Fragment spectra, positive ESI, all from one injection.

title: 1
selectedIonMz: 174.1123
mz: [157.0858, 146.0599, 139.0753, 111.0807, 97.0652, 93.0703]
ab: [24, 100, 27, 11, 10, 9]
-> Ion C8H16NO3+, likely [M+NH4]+ of C8H12O3; structure open. Retention 143 s.

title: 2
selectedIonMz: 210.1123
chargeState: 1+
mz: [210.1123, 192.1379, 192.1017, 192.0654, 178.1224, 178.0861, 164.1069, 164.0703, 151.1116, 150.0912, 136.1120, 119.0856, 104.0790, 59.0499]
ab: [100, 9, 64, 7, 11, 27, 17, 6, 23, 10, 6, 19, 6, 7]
assignment: ["C11H16NO3+ precursor", null, "C11H14NO2+", null, null, "C10H12NO2+", "C10H14NO+", "C9H10NO2+", "C10H15O+", "C9H12NO+", "C9H14N+", "C9H11+", null, "C3H7O+"]
-> Ion C11H16NO3+, likely [M+H]+ of C11H15NO3; structure open. Retention 137 s.

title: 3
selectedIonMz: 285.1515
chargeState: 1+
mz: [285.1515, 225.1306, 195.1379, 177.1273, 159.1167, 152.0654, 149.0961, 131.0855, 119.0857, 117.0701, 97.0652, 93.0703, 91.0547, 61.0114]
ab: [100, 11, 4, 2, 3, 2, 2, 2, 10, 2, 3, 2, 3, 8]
assignment: ["C15H25O3S+ precursor", "C13H21OS+", "C12H19O2+", "C12H17O+", "C12H15+", "C9H12S+•", "C10H13O+", "C10H11+", "C9H11+", "C9H9+", "C6H9O+", "C7H9+", "C7H7+", "C2H5S+"]
-> Ion formula probably C15H25O3S+. Retention 186 s.

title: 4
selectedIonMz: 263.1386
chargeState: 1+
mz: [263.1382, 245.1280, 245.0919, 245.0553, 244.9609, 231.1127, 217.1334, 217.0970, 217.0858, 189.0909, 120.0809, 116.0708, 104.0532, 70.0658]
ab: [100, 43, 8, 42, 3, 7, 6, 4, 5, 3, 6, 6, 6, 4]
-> Ion formula C14H19N2O3+; adduct and structure open. Retention 144 s.

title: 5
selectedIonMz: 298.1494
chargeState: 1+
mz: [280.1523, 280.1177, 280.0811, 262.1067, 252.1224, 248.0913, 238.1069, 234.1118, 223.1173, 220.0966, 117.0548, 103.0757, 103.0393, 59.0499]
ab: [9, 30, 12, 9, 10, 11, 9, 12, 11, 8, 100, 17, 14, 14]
assignment: [null, null, null, null, null, null, null, null, "C9H19O6+", null, "C5H9O3+", "C5H11O2+", "C4H7O3+", "C3H7O+"]
-> Ion formula probably C11H24NO8+. This spectrum alone may not be enough to confirm it. Retention 174 s.

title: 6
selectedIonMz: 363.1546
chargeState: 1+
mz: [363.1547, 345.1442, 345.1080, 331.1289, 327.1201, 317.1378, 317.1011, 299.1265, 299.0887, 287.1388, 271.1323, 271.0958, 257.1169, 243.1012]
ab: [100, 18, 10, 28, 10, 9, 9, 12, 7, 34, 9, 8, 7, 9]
assignment: ["C18H23N2O6+ precursor", null, null, "C17H19N2O5+", null, null, null, null, null, "C16H19N2O3+", null, null, "C16H17O3+", "C15H15O3+"]
-> Ion formula probably C18H23N2O6+. This spectrum alone may not be enough to confirm it. Retention 184 s.

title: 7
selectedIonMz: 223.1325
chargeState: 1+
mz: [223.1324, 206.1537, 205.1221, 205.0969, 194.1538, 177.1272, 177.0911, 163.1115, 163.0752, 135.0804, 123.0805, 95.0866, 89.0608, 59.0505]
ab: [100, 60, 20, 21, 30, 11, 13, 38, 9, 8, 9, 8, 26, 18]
assignment: ["C13H19O3+ precursor", null, "C13H17O2+", null, null, "C12H17O+", "C11H13O2+", "C11H15O+", "C10H11O2+", "C9H11O+", "C8H11O+", "C7H11+", null, null]
-> Ion C13H19O3+, likely [M+H]+ of C13H18O3; structure open. Retention 163 s.

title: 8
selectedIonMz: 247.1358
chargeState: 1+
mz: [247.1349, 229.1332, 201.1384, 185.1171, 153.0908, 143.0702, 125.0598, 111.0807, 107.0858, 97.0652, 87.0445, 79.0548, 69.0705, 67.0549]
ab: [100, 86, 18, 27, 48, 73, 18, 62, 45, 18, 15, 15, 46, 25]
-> By mass alone: 143.0702 C7H11O3+, 111.0807 C7H11O+, 97.0652 C6H9O+, 87.0445 C4H7O2+. Formula: undetermined. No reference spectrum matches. Retention 166 s.

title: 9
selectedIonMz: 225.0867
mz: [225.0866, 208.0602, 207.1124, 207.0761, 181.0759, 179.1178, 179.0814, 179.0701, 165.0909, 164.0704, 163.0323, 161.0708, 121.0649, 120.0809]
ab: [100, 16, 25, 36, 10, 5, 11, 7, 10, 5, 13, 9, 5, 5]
assignment: ["C10H13N2O4+ precursor", "C10H10NO4+", null, "C10H11N2O3+", null, null, "C9H11N2O2+", null, null, "C9H10NO2+", null, "C9H9N2O+", "C8H9O+", "C8H10N+"]
-> Ion C10H13N2O4+, likely [M+H]+ of C10H12N2O4; structure open. Retention 152 s.

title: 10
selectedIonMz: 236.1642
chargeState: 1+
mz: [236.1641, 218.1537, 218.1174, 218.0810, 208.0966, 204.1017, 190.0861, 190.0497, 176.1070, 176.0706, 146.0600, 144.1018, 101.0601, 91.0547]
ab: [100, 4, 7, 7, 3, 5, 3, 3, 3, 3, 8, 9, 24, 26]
assignment: ["C14H22NO2+ precursor", "C14H20NO+", null, null, null, null, null, null, "C11H14NO+", null, null, "C7H14NO2+", "C5H9O2+", "C7H7+"]
-> Ion formula C14H22NO2+; adduct and structure open. Retention 161 s.
Chance of each structure: benzyl-(4-methoxy-4-oxobutyl)-dimethylazanium, COC(=O)CCC[N+](C)(C)Cc1ccccc1 as [M]+ (0.24); 5-(1-phenylpropan-2-ylamino)pentanoic acid, CC(Cc1ccccc1)NCCCCC(=O)O as [M+H]+ (0.05); other (0.71)

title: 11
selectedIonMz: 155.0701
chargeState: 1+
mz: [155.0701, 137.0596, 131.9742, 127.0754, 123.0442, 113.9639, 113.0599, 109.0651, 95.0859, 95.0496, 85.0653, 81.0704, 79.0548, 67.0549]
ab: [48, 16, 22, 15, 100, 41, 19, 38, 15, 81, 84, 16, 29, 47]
assignment: ["C8H11O3+ precursor", "C8H9O2+", null, "C7H11O2+", "C7H7O2+", null, "C6H9O2+", "C7H9O+", null, "C6H7O+", "C5H9O+", "C6H9+", "C6H7+", "C5H7+"]
-> Ion formula C8H11O3+; adduct and structure open. This scan alone may not settle the call. Retention 182 s.

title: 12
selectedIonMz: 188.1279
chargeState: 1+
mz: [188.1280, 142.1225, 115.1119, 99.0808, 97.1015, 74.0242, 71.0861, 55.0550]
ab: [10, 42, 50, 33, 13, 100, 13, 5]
assignment: ["C9H18NO3+ precursor", "C8H16NO+", "C7H15O+", "C6H11O+", "C7H13+", "C2H4NO2+", "C5H11+", "C4H7+"]
-> Tentatively 2-amino-4-oxononanoic acid, CCCCCC(=O)CC(N)C(=O)O (C9H17NO3, [M+H]+). Retention 168 s.
Chance of each structure for C9H17NO3 [M+H]+: 2-amino-4-oxononanoic acid, CCCCCC(=O)CC(N)C(=O)O (0.69); other (0.31)

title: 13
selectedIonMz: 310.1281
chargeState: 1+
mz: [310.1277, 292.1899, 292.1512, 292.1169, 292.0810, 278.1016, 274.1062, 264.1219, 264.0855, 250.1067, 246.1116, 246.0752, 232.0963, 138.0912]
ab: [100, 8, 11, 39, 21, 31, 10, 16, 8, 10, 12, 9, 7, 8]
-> Ion formula C15H20NO6+; adduct and structure open. This scan alone may not settle the call. Retention 171 s.

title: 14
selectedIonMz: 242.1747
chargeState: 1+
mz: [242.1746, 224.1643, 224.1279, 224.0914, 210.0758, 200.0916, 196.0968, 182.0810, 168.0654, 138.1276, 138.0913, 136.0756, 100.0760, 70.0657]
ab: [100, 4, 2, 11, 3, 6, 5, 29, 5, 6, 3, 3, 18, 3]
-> Ion formula probably C13H24NO3+. Retention 166 s.

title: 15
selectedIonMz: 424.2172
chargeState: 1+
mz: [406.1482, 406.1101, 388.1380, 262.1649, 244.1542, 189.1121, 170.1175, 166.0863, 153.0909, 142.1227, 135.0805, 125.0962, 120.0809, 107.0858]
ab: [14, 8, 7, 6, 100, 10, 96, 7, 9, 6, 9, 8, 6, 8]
assignment: [null, null, null, "C12H24NO5+", "C12H22NO4+", "C9H17O4+", "C9H16NO2+", "C9H12NO2+", "C9H13O2+", "C8H16NO+", "C9H11O+", "C8H13O+", "C8H10N+", "C8H11+"]
-> Ion C18H34NO10+, likely [M+H]+ of C18H33NO10; structure open. Likely class: Fatty Acyls. This scan alone may not settle the call. Retention 174 s.

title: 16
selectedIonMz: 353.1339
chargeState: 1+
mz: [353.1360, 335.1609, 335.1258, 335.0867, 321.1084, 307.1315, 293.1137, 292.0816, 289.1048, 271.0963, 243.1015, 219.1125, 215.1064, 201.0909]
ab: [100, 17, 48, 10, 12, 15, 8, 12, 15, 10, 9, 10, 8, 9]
assignment: ["C16H21N2O7+ precursor", null, null, null, "C15H17N2O6+", null, "C14H17N2O5+", "C14H14NO6+", null, null, "C15H15O3+", "C12H15N2O2+", "C14H15O2+", "C13H13O2+"]
-> Ion formula probably C16H21N2O7+. Retention 146 s.

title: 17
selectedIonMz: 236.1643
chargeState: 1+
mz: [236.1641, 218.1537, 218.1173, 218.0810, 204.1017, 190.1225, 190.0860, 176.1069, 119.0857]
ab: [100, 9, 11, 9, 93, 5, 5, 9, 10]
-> Ion formula probably C14H22NO2+. Retention 185 s.

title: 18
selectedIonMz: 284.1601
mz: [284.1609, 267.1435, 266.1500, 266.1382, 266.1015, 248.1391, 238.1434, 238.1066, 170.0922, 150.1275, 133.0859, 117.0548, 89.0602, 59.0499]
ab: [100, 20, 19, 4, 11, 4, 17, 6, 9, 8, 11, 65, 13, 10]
assignment: ["C13H22N3O4+ precursor", null, "C13H20N3O3+", null, null, "C13H18N3O2+", null, null, "C7H12N3O2+", "C10H16N+", "C6H13O3+", "C5H9O3+", "C4H9O2+", "C3H7O+"]
-> Ion formula probably C13H22N3O4+. This ion alone may not settle the call. Retention 167 s.

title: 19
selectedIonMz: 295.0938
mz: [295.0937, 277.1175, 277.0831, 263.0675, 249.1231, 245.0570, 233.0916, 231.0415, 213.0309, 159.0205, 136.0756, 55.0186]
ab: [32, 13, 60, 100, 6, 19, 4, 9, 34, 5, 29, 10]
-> Neutral losses: H2O to 277.0831, CH4O to 263.0675. By mass alone: 136.0756 C8H10NO+. Often a marker: 136.0756 (tyrosine immonium); isomers are possible. Formula: undetermined. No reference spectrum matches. Retention 136 s.

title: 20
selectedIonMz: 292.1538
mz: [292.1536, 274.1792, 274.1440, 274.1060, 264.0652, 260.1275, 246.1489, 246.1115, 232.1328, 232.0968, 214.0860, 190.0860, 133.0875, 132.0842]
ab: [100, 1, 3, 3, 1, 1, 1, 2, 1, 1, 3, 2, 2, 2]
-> Ion formula probably C16H22NO4+. This spectrum alone may not be enough to confirm it. Retention 171 s.

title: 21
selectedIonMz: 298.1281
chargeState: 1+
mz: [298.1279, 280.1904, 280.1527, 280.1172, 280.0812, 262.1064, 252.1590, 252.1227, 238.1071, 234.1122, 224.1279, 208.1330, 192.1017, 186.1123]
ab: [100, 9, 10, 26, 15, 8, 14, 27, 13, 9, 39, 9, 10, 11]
assignment: ["C14H20NO6+ precursor", null, null, null, null, null, null, "C13H18NO4+", "C12H16NO4+", "C13H16NO3+", "C12H18NO3+", "C12H18NO2+", "C11H14NO2+", "C9H16NO3+"]
-> Ion C14H20NO6+, likely [M+H]+ of C14H19NO6; structure open. Retention 150 s.

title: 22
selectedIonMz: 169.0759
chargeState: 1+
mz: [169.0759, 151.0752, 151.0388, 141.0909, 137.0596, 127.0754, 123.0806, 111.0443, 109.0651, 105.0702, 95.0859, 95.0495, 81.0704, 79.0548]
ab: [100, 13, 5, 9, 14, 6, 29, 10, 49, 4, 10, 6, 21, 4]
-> By mass alone: 105.0702 C8H9+, 79.0548 C6H7+. Formula: undetermined. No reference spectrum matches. Retention 178 s.

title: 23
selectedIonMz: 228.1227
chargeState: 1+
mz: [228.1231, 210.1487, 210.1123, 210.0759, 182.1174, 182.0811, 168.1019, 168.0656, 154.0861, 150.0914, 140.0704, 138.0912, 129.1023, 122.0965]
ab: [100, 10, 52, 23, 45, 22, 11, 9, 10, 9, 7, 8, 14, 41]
assignment: ["C11H18NO4+ precursor", null, "C11H16NO3+", null, "C10H16NO2+", "C9H12NO3+", "C9H14NO2+", "C8H10NO3+", "C8H12NO2+", "C9H12NO+", "C7H10NO2+", "C8H12NO+", null, "C8H12N+"]
-> Ion C11H18NO4+, likely [M+H]+ of C11H17NO4; structure open. Retention 150 s.

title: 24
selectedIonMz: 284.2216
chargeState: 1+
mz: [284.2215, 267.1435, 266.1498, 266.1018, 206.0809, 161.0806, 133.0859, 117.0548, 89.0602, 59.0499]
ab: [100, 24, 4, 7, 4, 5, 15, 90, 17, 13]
assignment: ["C16H30NO3+ precursor", null, null, null, null, null, null, "C5H9O3+", null, "C3H7O+"]
-> Ion formula probably C16H30NO3+. Retention 164 s.

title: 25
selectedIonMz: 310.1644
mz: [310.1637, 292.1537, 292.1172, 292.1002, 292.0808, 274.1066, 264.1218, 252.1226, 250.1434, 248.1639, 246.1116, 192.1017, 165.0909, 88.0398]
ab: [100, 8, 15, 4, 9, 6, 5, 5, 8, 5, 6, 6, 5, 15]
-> Neutral losses: H2O to 292.1537, C2H4O2 to 250.1434. By mass alone: 88.0398 C3H6NO2+. Formula: undetermined. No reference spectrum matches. Retention 154 s.

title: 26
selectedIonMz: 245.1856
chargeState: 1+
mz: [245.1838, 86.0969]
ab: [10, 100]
assignment: ["C12H25N2O3+ precursor", "C5H12N+"]
-> Ion formula probably C12H25N2O3+. This ion alone may not settle the call. Retention 146 s.

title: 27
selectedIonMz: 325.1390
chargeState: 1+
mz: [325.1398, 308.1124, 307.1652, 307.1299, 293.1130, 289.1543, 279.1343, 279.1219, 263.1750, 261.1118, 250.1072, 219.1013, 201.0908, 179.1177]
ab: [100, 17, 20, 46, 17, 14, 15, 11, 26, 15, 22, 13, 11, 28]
assignment: ["C15H21N2O6+ precursor", null, null, "C15H19N2O5+", "C14H17N2O5+", null, "C14H19N2O4+", null, null, null, "C13H16NO4+", "C13H15O3+", "C13H13O2+", "C10H15N2O+"]
-> Ion formula C15H21N2O6+; adduct and structure open. This scan alone may not settle the call. Retention 162 s.

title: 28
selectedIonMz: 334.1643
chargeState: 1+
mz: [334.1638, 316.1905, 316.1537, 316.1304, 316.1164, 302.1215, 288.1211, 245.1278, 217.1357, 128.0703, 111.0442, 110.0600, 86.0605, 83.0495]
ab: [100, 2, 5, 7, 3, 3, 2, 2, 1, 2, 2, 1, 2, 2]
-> Ion formula C18H24NO5+; adduct and structure open. Retention 136 s.

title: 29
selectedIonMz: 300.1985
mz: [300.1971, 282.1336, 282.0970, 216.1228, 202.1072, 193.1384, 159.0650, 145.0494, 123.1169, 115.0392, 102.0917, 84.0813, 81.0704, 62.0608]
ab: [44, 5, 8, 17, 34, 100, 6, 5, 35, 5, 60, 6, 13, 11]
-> By mass alone: 123.1169 C9H15+, 102.0917 C5H12NO+, 84.0813 C5H10N+, 81.0704 C6H9+. Formula: undetermined. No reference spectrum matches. Retention 177 s.

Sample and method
Source given for the study: environmental samples
Acquired on: QExactive+
Preparation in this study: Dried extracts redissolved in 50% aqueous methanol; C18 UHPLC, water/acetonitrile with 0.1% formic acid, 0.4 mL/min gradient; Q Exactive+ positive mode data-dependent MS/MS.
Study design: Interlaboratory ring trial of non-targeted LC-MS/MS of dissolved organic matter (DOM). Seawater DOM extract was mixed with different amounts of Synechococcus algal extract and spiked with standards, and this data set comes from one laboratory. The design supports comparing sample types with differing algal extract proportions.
Treatment: DOM plus high algal extract (45 ug)
Material: seawater DOM extract (SPE PPL) mixed with algal extract
Study: DOM LCMS Interlab Ring Trial - Lab 9
